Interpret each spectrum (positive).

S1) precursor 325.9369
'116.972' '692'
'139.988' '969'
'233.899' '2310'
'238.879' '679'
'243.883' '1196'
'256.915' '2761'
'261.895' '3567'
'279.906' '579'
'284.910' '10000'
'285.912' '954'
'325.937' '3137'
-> Reads as inorganic or metal-containing ion. Retention 25.6 min.

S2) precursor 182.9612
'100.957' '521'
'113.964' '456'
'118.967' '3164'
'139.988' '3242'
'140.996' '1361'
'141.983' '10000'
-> Reads as inorganic or metal-containing ion. Retention 25.6 min.

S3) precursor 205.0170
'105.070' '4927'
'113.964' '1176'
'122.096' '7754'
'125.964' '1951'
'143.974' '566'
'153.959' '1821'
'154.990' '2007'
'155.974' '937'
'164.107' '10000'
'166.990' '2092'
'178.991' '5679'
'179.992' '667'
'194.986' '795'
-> Formula: undetermined. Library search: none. Retention 25.6 min.

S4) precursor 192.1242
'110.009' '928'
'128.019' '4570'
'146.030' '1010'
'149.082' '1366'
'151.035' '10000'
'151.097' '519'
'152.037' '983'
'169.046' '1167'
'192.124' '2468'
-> Composition C9H14N5+; not identified further. A better scan would help confirm this. Much of the strong signal is not assigned to this ion. Retention 25.6 min.

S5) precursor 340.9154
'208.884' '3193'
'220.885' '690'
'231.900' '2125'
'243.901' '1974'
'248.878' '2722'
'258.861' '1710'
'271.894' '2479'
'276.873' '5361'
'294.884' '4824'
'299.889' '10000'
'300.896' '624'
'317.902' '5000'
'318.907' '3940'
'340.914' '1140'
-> Reads as inorganic or metal-containing ion. Retention 25.6 min.

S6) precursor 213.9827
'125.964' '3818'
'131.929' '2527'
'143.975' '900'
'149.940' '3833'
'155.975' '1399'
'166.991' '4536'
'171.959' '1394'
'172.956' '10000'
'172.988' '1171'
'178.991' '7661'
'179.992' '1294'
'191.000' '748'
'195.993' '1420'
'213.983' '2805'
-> Reads as inorganic or metal-containing ion. Retention 25.6 min.

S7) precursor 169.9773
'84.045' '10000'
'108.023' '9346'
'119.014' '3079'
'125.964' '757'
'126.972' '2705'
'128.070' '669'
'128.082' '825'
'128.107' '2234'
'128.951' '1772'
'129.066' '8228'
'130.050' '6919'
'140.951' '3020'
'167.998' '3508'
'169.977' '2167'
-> Losses from the precursor: HNCO to 126.972. Formula: undetermined. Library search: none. Retention 25.6 min.

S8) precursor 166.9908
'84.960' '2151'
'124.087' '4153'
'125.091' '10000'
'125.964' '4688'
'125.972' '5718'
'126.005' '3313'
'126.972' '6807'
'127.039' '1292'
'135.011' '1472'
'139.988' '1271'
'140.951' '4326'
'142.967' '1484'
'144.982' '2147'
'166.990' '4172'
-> Reads as inorganic or metal-containing ion. Retention 25.6 min.

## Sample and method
Listed for the study as a whole: Maribacter ulvicola strain DSM 15366, Algoriphagus sp. PR1, Zobellia uliginosa, Labrenzia sp. 011
Run details: medium: marine broth; extract: SPE with methanol steps (20, 50, 100%)
Study: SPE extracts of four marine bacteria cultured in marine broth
